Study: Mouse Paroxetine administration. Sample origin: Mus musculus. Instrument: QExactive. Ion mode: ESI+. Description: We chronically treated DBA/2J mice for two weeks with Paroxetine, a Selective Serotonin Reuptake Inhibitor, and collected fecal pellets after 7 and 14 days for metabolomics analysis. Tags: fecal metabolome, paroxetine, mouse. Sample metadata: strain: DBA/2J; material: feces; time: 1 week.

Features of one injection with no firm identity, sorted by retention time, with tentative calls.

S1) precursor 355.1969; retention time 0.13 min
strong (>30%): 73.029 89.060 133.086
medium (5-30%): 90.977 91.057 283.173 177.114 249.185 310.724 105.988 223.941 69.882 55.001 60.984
Fragments with one fitting formula: 89.060 C4H9O2+, 73.029 C3H5O2+. Commonly read as 89.060 (polyethylene glycol unit), though other structures fit.

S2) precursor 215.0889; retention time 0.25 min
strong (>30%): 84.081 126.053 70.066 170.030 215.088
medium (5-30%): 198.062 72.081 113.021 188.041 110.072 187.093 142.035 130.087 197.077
Neutral losses: NH3 to 198.062, C2H7N to 170.030. Fragments with one fitting formula: 84.081 C5H10N+, 72.081 C4H10N+, 70.066 C4H8N+. Commonly read as 84.081 (lysine or pipecolate immonium), 70.066 (proline immonium), though other structures fit.

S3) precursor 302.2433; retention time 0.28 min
strong (>30%): 243.171 [C12H23N2O3+]
medium (5-30%): 257.113 84.081 [C5H10N+] 72.081 [C4H10N+] 70.066 [C4H8N+] 244.174 129.102 194.081 302.243 [C15H32N3O3+ (precursor)] 285.144 116.071 [C5H10NO2+] 86.097 [C5H12N+] 130.086 [C6H12NO2+] 175.119
Tentative composition C15H32N3O3+. This scan alone may not settle the call.

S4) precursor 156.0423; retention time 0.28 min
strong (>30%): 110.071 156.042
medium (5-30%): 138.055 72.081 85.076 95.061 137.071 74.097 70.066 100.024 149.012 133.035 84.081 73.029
Fragments with one fitting formula: 73.029 C3H5O2+, 72.081 C4H10N+.

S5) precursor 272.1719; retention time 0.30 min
strong (>30%): 272.172 [C11H22N5O3+ (precursor)] 70.066 [C4H8N+] 84.081 [C5H10N+] 175.119 [C6H15N4O2+] 116.071 [C5H10NO2+]
medium (5-30%): 130.087 [C6H12NO2+] 132.102 [C6H14NO2+] 213.124 [C10H17N2O3+] 60.056 110.071 [C5H8N3+] 122.072 [C6H8N3+] 158.093 [C6H12N3O2+] 112.087 [C5H10N3+] 97.029 [C5H5O2+]
Tentatively Prolylarginine, N=C(N)NCCCC(NC(=O)C1CCCN1)C(=O)O or a related isomer (C11H21N5O3, [M+H]+). Likely class: Carboxylic acids and derivatives.
Structure candidates for C11H21N5O3 [M+H]+, most likely first: NC(N)=NCCCC(N)C(=O)N1CCCC1C(=O)O, p=10% | Prolylarginine, N=C(N)NCCCC(NC(=O)C1CCCN1)C(=O)O, p=4% | something else, p=86%

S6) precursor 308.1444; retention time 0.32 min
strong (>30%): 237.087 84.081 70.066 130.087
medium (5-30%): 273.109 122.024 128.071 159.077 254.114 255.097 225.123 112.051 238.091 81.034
Neutral losses: 3 H2O to 254.114. Fragments with one fitting formula: 159.077 C6H11N2O3+, 130.087 C6H12NO2+, 84.081 C5H10N+, 81.034 C5H5O+, 70.066 C4H8N+. Commonly read as 84.081 (lysine or pipecolate immonium), 70.066 (proline immonium), though other structures fit.

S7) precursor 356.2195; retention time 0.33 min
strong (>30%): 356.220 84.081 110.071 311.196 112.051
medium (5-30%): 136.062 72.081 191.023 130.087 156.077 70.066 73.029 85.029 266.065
Fragments with one fitting formula: 130.087 C6H12NO2+, 85.029 C4H5O2+, 84.081 C5H10N+, 73.029 C3H5O2+, 72.081 C4H10N+, 70.066 C4H8N+. Commonly read as 84.081 (lysine or pipecolate immonium), 70.066 (proline immonium), though other structures fit.

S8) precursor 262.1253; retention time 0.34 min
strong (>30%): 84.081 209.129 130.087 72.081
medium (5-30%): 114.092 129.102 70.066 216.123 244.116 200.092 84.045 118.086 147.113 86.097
Fragments with one fitting formula: 118.086 C5H12NO2+, 86.097 C5H12N+, 84.081 C5H10N+, 84.045 C4H6NO+, 72.081 C4H10N+, 70.066 C4H8N+. Commonly read as 86.097 (leucine or isoleucine immonium), 84.081 (lysine or pipecolate immonium), 84.045 (glutamate or glutamine fragment), though other structures fit.
